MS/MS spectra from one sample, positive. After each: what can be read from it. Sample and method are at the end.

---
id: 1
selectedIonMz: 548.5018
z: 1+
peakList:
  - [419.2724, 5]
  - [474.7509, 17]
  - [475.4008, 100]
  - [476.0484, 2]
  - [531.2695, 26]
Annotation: Composition C35H66NO3+; not identified further. A better scan would help confirm this. Elutes at 1398 s.

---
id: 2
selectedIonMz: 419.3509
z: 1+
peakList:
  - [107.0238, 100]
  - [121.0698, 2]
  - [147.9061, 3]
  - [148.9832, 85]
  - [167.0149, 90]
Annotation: Best ion formula, uncertain: C27H47O3+. A better scan would help confirm this. Much of the strong signal is not assigned to this ion. Elutes at 1400 s.

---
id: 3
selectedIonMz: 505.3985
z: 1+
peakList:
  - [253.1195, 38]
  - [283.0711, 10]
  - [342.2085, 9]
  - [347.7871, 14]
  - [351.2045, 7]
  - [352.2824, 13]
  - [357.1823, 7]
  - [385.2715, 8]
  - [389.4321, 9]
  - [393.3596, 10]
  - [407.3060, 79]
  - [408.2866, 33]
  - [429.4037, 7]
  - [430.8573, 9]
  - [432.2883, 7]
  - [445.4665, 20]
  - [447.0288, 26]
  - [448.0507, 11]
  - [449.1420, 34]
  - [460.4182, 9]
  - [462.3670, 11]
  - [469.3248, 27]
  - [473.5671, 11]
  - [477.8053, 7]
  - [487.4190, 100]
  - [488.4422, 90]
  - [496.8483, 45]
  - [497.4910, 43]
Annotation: Best ion formula, uncertain: C30H53N2O4+. A better scan would help confirm this. Elutes at 1413 s.

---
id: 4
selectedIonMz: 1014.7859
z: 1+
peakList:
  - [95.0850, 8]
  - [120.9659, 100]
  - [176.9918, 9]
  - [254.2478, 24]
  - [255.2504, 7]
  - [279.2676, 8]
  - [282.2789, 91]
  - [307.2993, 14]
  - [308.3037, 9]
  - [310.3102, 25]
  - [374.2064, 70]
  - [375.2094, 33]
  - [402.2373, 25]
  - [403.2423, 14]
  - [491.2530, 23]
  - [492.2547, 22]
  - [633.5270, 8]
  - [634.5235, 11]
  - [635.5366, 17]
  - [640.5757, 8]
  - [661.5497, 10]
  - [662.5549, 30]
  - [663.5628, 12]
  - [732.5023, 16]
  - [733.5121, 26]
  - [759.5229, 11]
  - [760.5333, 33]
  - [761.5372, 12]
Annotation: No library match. No formula scored well. Low-mass fragments fit 95.0850 C7H11+. Elutes at 1423 s.

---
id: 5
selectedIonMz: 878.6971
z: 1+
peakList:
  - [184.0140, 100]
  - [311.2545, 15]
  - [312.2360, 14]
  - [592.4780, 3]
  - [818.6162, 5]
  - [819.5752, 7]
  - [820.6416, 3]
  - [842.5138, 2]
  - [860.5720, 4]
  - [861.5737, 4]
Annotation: Best ion formula, uncertain: C52H97NO7P+. A better scan would help confirm this. Elutes at 1430 s.

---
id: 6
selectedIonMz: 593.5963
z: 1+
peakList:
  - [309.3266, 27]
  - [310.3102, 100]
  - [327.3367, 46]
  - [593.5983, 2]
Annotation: Likely CCCCCCCCCCCCCCCCCC(=O)NCCNC(=O)CCCCCCCCCCCCCCCCC or a close isomer (C38H76N2O2, [M+H]+). Estimated probability 0.75. Elutes at 1432 s.
Structure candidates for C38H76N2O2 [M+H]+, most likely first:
  75% CCCCCCCCCCCCCCCCCC(=O)NCCNC(=O)CCCCCCCCCCCCCCCCC
  25% not listed
Peak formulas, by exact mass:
  593.5983 C38H77N2O2+ precursor
  327.3367 C20H43N2O+
  310.3102 C20H40NO+
  309.3266 C20H41N2+

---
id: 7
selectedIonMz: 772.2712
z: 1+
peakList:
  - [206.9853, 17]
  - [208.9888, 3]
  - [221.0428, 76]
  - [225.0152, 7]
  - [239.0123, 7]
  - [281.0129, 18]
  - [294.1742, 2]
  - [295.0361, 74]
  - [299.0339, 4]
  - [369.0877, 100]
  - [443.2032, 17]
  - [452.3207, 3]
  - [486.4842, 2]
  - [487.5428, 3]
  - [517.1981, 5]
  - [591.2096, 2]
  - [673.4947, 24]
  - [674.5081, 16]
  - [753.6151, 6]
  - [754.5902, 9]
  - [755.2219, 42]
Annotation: Likely siloxane background ion. A better scan would help confirm this. Estimated probability 0.93. Elutes at 1433 s.

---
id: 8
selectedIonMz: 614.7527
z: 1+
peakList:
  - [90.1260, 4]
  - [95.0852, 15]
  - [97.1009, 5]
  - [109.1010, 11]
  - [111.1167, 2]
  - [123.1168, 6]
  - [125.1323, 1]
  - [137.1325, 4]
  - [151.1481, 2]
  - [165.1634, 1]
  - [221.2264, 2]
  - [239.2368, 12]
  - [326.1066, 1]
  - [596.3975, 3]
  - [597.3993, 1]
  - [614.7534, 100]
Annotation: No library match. No formula scored well. Low-mass fragments fit 165.1634 C12H21+, 151.1481 C11H19+, 137.1325 C10H17+, 125.1323 C9H17+, 123.1168 C9H15+, 111.1167 C8H15+, 109.1010 C8H13+, 97.1009 C7H13+, 95.0852 C7H11+. Elutes at 1440 s.

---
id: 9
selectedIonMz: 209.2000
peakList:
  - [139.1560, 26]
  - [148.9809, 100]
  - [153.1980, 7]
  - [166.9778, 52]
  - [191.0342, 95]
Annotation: Best ion formula, uncertain: C13H25N2+. A better scan would help confirm this. Much of the strong signal is not assigned to this ion. Elutes at 1443 s.

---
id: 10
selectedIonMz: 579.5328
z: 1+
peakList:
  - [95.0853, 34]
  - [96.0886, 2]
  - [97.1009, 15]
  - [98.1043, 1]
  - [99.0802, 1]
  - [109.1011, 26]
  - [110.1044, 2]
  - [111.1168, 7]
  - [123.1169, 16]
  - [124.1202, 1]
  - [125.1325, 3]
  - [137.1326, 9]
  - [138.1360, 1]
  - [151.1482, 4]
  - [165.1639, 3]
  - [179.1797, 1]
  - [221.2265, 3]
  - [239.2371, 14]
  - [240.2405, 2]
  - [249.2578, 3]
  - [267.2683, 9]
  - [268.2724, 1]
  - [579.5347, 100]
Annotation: Best ion formula, uncertain: C37H71O4+. Elutes at 1444 s.
Peak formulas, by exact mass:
  579.5347 C37H71O4+ precursor
  267.2683 C18H35O+
  249.2578 C18H33+
  239.2371 C16H31O+
  221.2265 C16H29+
  165.1639 C12H21+
  151.1482 C11H19+
  137.1326 C10H17+
  125.1325 C9H17+
  123.1169 C9H15+
  111.1168 C8H15+
  109.1011 C8H13+
  97.1009 C7H13+
  95.0853 C7H11+

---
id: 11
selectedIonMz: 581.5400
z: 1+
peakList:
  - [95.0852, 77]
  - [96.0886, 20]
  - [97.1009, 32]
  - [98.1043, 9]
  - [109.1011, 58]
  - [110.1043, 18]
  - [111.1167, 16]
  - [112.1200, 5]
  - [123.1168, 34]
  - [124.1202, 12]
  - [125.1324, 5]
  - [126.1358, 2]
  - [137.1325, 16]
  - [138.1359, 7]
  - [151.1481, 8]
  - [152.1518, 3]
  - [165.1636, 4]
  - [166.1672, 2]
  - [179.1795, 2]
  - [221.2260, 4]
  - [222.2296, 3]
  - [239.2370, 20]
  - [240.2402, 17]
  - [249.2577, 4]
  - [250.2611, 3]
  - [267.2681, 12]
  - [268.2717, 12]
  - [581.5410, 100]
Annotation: Best ion formula, uncertain: C37H71O4+. Elutes at 1449 s.

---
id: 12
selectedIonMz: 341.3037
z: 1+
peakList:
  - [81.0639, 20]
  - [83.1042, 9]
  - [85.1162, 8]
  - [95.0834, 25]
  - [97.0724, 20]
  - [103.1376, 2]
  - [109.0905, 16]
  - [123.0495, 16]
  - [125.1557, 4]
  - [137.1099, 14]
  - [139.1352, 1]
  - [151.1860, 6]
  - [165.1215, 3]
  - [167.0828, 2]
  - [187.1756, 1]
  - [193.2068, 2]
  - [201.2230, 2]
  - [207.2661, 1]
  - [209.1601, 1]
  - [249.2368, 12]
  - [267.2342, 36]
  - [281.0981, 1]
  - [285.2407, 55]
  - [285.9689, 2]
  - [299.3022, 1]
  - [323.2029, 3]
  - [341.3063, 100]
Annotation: Best ion formula, uncertain: C21H41O3+. Elutes at 1451 s.

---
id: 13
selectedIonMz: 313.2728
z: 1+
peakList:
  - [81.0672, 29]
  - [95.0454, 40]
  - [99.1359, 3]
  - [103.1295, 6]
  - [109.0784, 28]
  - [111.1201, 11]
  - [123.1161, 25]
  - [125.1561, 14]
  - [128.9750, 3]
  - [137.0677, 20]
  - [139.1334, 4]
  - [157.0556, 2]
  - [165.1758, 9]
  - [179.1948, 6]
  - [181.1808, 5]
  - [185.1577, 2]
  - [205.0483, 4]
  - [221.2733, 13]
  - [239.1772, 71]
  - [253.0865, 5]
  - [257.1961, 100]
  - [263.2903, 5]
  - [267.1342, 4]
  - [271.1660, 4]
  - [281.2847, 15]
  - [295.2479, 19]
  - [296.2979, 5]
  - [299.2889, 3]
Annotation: Best ion formula, uncertain: C19H37O3+. Much of the strong signal is not assigned to this ion. Elutes at 1455 s.

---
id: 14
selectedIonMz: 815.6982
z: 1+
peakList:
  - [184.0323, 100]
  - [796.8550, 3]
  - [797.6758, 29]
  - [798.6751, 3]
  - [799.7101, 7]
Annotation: Best ion formula, uncertain: C47H96N2O6P+. Elutes at 1457 s.

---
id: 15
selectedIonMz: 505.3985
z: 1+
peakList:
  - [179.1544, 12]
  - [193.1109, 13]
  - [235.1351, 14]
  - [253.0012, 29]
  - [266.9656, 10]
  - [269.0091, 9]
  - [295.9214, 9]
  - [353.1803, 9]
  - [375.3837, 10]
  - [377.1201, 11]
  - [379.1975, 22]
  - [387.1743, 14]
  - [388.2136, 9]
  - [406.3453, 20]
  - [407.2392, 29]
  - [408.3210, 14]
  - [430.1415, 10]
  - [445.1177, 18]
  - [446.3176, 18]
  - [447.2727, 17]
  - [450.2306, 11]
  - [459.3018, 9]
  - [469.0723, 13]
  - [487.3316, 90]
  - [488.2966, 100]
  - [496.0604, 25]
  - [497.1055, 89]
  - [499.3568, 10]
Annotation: Best ion formula, uncertain: C30H53N2O4+. A better scan would help confirm this. Much of the strong signal is not assigned to this ion. Elutes at 1462 s.

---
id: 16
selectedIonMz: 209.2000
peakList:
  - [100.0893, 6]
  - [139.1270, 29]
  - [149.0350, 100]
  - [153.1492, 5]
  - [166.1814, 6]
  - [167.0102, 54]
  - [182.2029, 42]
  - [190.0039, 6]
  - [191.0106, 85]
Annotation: Best ion formula, uncertain: C13H25N2+. A better scan would help confirm this. Much of the strong signal is not assigned to this ion. Elutes at 1466 s.

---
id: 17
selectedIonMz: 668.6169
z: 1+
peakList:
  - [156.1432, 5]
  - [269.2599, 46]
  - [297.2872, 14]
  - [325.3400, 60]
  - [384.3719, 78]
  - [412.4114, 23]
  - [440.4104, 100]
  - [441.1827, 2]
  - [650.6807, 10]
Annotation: Best ion formula, uncertain: C41H82NO5+. Elutes at 1471 s.

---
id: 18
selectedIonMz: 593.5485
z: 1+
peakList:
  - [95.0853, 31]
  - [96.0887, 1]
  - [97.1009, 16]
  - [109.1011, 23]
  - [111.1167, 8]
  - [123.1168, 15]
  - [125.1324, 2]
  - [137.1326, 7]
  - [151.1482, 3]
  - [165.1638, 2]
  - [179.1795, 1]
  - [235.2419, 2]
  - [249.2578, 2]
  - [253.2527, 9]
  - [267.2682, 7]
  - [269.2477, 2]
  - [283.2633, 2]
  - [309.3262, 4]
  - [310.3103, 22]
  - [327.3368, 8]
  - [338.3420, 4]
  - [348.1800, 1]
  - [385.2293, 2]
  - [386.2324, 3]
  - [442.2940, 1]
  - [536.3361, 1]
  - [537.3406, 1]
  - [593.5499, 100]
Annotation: Best ion formula, uncertain: C38H73O4+. Elutes at 1475 s.
Peak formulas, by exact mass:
  593.5499 C38H73O4+ precursor
  283.2633 C18H35O2+
  269.2477 C17H33O2+
  267.2682 C18H35O+
  253.2527 C17H33O+
  249.2578 C18H33+
  235.2419 C17H31+
  179.1795 C13H23+
  165.1638 C12H21+
  151.1482 C11H19+
  137.1326 C10H17+
  125.1324 C9H17+
  123.1168 C9H15+
  111.1167 C8H15+
  109.1011 C8H13+
  97.1009 C7H13+
  95.0853 C7H11+

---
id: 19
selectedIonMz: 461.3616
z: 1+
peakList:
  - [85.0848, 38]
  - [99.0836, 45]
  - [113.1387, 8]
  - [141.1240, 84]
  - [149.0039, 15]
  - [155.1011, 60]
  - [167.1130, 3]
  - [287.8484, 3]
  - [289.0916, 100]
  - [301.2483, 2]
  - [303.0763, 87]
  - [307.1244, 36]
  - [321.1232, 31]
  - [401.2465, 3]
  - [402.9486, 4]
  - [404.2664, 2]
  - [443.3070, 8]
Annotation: Composition C29H49O4+; not identified further. A better scan would help confirm this. Much of the strong signal is not assigned to this ion. Elutes at 1487 s.

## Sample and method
Sample origin: Homo sapiens
Mass spectrometer: LTQ Velos ETD
Sample: material: cerebrospinal fluid; method: LC-MS/MS lipidomics, positive mode; clinical group: reference population, no known metabolic disease
Data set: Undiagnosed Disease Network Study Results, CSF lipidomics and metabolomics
